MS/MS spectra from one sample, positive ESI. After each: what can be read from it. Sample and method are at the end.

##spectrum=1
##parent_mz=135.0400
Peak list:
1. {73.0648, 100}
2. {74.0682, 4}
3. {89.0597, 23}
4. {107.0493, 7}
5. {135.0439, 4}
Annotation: No formula scored well. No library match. RT = 603 s

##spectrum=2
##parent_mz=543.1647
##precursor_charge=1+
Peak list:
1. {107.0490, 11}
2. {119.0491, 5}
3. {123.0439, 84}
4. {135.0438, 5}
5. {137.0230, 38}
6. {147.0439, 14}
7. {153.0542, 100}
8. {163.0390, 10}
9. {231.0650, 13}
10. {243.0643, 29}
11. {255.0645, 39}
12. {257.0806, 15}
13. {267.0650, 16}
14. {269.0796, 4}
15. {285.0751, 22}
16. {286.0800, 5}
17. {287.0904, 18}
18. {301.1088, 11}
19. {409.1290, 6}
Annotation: Tentative composition C31H27O9+. Estimated probability 0.60. RT = 597 s.
Assigned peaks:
107.0490: C7H7O+
119.0491: C8H7O+
123.0439: C7H7O2+
135.0438: C8H7O2+
137.0230: C7H5O3+
147.0439: C9H7O2+
153.0542: C8H9O3+
163.0390: C9H7O3+
231.0650: C13H11O4+
243.0643: C14H11O4+
255.0645: C15H11O4+
257.0806: C15H13O4+
267.0650: C16H11O4+
269.0796: C16H13O4+
285.0751: C16H13O5+
287.0904: C16H15O5+
409.1290: C23H21O7+ (C8H6O2 lost)

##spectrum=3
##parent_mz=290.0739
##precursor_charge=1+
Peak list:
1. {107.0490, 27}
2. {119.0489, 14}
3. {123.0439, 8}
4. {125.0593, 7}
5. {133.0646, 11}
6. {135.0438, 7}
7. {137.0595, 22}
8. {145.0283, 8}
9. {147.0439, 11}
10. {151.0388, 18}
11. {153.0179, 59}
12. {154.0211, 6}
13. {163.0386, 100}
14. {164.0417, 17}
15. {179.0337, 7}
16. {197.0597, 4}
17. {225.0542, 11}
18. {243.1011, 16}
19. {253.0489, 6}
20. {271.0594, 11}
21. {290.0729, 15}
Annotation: Small ions: 125.0593 C7H9O2+, 123.0439 C7H7O2+, 107.0490 C7H7O+. No formula scored well. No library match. RT = 592 s

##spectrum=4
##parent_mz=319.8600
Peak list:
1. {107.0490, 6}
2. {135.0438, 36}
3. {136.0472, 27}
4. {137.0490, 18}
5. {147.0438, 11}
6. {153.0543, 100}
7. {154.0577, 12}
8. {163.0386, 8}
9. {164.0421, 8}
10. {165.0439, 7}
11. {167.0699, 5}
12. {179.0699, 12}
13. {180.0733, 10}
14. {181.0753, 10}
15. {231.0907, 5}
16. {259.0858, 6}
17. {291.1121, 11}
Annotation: Small ions: 107.0490 C7H7O+. No formula scored well. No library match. RT = 600 s

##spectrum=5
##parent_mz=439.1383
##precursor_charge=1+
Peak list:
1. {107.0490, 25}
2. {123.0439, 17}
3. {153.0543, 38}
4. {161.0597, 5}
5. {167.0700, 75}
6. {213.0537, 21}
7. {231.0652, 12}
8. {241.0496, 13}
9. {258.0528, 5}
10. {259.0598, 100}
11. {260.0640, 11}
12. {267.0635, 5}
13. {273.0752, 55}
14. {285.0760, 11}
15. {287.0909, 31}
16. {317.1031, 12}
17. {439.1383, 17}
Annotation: Tentative composition C24H23O8+. Estimated probability 0.63. RT = 596 s.
Assigned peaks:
107.0490: C7H7O+
123.0439: C7H7O2+
153.0543: C8H9O3+
161.0597: C10H9O2+
167.0700: C9H11O3+
213.0537: C13H9O3+
231.0652: C13H11O4+
241.0496: C14H9O4+ (C10H14O4 lost)
259.0598: C14H11O5+ (C10H12O3 lost)
273.0752: C15H13O5+ (C9H10O3 lost)
285.0760: C16H13O5+ (C8H10O3 lost)
287.0909: C16H15O5+ (C8H8O3 lost)
439.1383: C24H23O8+ precursor

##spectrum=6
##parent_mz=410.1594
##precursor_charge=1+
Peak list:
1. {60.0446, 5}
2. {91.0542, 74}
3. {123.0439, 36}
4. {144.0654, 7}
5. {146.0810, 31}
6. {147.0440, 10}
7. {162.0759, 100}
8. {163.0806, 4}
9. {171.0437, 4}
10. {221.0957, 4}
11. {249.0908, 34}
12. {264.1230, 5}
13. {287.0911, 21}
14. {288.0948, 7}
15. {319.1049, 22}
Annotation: Candidate ion formulas, none certain: C23H24NO6+ (score 0.88, explains 86%). If right, neutral C23H23NO6, [M+H]+. Under C23H24NO6+: fragments: 287.0911 C16H15O5+, 264.1230 C14H18NO4+, 249.0908 C17H13O2+, 221.0957 C16H13O+, 171.0437 C11H7O2+, 162.0759 C6H12NO4+, 147.0440 C9H7O2+, 146.0810 C6H12NO3+, 144.0654 C6H10NO3+, 123.0439 C7H7O2+, 91.0542 C7H7+, 60.0446 C2H6NO+. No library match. RT = 592 s

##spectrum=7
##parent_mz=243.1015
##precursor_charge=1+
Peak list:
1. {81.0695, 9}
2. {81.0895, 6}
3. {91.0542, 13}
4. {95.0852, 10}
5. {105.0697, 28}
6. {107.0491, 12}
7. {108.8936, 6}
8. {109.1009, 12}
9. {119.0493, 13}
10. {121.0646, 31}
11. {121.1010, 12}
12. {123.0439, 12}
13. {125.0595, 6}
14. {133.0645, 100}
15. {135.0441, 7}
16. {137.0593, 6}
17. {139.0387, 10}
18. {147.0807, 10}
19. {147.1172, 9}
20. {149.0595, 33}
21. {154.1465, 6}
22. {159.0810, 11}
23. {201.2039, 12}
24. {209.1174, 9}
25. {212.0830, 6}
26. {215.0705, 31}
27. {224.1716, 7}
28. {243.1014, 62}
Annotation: [M+H]+ of C15H14O3; best candidate, uncertain: Equol, Oc1ccc(C2COc3cc(O)ccc3C2)cc1. Estimated probability 0.61. RT = 592 s.
Possible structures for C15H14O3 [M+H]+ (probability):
0.61 Equol, Oc1ccc(C2COc3cc(O)ccc3C2)cc1
0.14 2-(4-hydroxyphenyl)-3-methyl-2,3-dihydro-1-benzofuran-5-ol, CC1c2cc(O)ccc2OC1c1ccc(O)cc1
0.25 not listed
Assigned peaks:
81.0695: C6H9+ (C9H6O3 lost)
91.0542: C7H7+ (C8H8O3 lost)
95.0852: C7H11+ (C8H4O3 lost)
105.0697: C8H9+ (C7H6O3 lost)
107.0491: C7H7O+ (C8H8O2 lost)
119.0493: C8H7O+ (C7H8O2 lost)
121.0646: C8H9O+ (C7H6O2 lost)
123.0439: C7H7O2+ (C8H8O lost)
125.0595: C7H9O2+ (C8H6O lost)
133.0645: C9H9O+ (C6H6O2 lost)
135.0441: C8H7O2+ (C7H8O lost)
137.0593: C8H9O2+ (C7H6O lost)
139.0387: C7H7O3+ (C8H8 lost)
147.0807: C10H11O+ (C5H4O2 lost)
149.0595: C9H9O2+ (C6H6O lost)
159.0810: C11H11O+ (C4H4O2 lost)
215.0705: C13H11O3+ (C2H4 lost)
243.1014: C15H15O3+ precursor

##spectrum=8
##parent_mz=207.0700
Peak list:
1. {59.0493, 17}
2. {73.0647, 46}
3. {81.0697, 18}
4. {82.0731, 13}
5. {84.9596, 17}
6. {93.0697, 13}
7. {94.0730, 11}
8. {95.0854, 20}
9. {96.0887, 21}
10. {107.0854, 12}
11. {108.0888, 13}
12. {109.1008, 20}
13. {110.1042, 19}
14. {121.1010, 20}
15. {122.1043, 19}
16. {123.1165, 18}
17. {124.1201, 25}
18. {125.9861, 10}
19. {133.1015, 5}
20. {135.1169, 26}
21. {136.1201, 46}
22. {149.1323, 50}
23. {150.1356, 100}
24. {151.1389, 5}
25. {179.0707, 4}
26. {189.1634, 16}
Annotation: Small ions: 109.1008 C8H13+, 95.0854 C7H11+, 93.0697 C7H9+, 81.0697 C6H9+, 73.0647 C4H9O+, 59.0493 C3H7O+. No formula scored well. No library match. RT = 603 s

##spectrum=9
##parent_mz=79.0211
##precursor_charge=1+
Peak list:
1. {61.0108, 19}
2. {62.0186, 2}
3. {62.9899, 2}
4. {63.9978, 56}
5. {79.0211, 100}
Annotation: Likely Dimethyl sulfoxide, C[S+](C)[O-] or a close isomer (C2H6OS, [M+H]+). Estimated probability 0.87. RT = 597 s.
Possible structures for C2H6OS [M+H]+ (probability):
0.45 Dimethyl sulfoxide, C[S+](C)[O-]
0.55 not listed
Assigned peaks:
61.0108: C2H5S+ (H2O lost)
62.9899: CH3OS+ (CH4 lost)
79.0211: C2H7OS+ precursor

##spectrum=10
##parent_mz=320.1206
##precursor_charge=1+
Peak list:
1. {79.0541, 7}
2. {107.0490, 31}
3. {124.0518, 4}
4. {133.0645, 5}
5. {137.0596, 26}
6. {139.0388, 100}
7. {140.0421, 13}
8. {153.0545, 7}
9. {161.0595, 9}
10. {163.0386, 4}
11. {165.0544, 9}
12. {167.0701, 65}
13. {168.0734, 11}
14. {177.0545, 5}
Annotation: Likely formula C17H18O6 ([M+H]+, ion C17H19O6+). What was isolated is the M+1 isotope of that ion. Estimated probability 0.91. RT = 592 s

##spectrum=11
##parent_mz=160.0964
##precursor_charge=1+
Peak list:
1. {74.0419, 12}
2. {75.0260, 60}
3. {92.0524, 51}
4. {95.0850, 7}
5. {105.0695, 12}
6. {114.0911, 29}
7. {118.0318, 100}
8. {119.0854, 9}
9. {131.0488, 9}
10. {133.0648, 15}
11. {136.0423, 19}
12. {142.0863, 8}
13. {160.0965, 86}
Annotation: Likely formula C7H13NO3 ([M+H]+, ion C7H14NO3+). Much of the strong signal is not assigned to this ion. RT = 595 s

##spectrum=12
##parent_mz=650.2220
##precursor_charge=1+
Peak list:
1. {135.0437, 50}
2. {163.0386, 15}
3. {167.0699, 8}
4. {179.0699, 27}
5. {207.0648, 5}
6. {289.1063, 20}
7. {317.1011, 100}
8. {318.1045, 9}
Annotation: Likely formula C17H16O6 ([2M+NH4]+, ion C34H36NO12+). This ion alone may not settle the call. Estimated probability 0.85. RT = 600 s.
Assigned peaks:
135.0437: C8H7O2+
163.0386: C9H7O3+
167.0699: C9H11O3+
179.0699: C10H11O3+
207.0648: C11H11O4+
289.1063: C16H17O5+
317.1011: C17H17O6+

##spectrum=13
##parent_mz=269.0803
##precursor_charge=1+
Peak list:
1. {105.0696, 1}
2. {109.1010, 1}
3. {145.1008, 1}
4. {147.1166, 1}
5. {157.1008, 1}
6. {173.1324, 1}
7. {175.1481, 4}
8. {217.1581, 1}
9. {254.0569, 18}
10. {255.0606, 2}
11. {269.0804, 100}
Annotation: Likely formula C16H12O4 ([M+H]+, ion C16H13O4+). Estimated probability 0.72. RT = 591 s.
Assigned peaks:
105.0696: C8H9+ (C8H4O4 lost)
254.0569: C15H10O4+•
269.0804: C16H13O4+ precursor

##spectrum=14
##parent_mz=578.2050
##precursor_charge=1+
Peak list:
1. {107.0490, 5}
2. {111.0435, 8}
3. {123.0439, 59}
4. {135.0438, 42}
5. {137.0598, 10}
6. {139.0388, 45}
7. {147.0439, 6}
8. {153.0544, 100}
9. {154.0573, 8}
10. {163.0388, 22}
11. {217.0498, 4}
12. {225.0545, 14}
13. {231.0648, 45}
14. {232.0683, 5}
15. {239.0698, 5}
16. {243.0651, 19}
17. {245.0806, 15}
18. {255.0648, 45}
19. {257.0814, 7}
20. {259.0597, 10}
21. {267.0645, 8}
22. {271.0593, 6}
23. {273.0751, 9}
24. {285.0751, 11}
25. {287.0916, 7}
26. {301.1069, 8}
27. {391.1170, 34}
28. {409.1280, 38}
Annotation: Small ions: 153.0544 C8H9O3+, 139.0388 C7H7O3+, 137.0598 C8H9O2+, 123.0439 C7H7O2+. No formula scored well. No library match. RT = 597 s

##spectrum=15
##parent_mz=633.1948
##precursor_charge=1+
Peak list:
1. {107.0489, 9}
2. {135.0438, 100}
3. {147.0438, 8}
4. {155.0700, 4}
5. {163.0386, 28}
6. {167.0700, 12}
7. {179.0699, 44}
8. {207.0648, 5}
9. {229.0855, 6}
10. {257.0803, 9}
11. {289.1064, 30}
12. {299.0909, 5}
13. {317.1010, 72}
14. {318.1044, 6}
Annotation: The ion at 317.1010 would be the monomer if this is a proton-bound dimer. Small ions: 107.0489 C7H7O+. Candidate ion formulas, none certain: C34H33O12+ (score 0.32, explains 95%). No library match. RT = 599 s

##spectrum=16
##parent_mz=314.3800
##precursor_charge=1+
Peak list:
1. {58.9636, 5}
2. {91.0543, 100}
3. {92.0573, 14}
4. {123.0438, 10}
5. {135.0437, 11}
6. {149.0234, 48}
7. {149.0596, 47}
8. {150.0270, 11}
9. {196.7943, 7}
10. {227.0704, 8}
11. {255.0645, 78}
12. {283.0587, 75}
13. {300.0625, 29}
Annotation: Small ions: 91.0543 C7H7+. No formula scored well. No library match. RT = 600 s

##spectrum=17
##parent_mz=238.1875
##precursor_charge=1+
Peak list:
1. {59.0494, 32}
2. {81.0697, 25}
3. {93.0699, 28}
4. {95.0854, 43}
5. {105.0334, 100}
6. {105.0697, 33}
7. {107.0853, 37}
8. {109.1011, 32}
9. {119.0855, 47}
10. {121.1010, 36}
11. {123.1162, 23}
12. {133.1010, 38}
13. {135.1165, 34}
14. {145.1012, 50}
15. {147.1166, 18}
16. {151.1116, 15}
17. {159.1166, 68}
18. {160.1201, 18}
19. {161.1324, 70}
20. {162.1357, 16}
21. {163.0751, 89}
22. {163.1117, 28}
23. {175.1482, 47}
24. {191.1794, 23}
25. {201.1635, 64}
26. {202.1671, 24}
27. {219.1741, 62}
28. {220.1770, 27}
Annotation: Likely formula C15H24O2 ([M+H]+, ion C15H25O2+). What was isolated is the M+1 isotope of that ion. Estimated probability 0.71. RT = 602 s

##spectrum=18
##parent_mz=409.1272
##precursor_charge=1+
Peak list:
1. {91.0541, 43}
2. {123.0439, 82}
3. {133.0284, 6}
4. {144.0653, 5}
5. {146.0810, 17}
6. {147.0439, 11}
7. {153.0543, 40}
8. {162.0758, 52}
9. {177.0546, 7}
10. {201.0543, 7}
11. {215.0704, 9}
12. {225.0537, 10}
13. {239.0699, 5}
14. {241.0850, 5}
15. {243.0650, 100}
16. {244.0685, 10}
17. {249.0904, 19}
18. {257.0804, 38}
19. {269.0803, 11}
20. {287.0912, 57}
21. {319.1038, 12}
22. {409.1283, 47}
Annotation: Tentative composition C23H21O7+. Estimated probability 0.63. RT = 595 s.
Assigned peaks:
91.0541: C7H7+
123.0439: C7H7O2+
133.0284: C8H5O2+
147.0439: C9H7O2+
153.0543: C8H9O3+
177.0546: C10H9O3+
201.0543: C12H9O3+
215.0704: C13H11O3+ (C10H10O4 lost)
225.0537: C14H9O3+ (C9H12O4 lost)
239.0699: C15H11O3+ (C8H10O4 lost)
241.0850: C15H13O3+ (C8H8O4 lost)
243.0650: C14H11O4+ (C9H10O3 lost)
249.0904: C17H13O2+ (C6H8O5 lost)
257.0804: C15H13O4+ (C8H8O3 lost)
269.0803: C16H13O4+ (C7H8O3 lost)
287.0912: C16H15O5+ (C7H6O2 lost)
409.1283: C23H21O7+ precursor

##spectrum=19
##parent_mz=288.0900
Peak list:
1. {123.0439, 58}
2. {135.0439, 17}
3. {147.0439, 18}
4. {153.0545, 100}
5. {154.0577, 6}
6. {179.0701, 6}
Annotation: Candidate ion formulas, none certain: C12H18NO5S+ (score 0.71, explains 83%). If right, neutral C12H17NO5S, [M+H]+. Under C12H18NO5S+: fragment formulas: 179.0701 C10H11O3+, 153.0545 C8H9O3+, 147.0439 C9H7O2+, 135.0439 C8H7O2+, 123.0439 C7H7O2+. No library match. RT = 603 s

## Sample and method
Organisms in the study include: Bacteria, Fungi
Instrument: Q Exactive Plus
Material: wood shavings extract
Method: reverse phase LC-MS/MS, Q Exactive Plus
Extract: 50% methanol soak
Title: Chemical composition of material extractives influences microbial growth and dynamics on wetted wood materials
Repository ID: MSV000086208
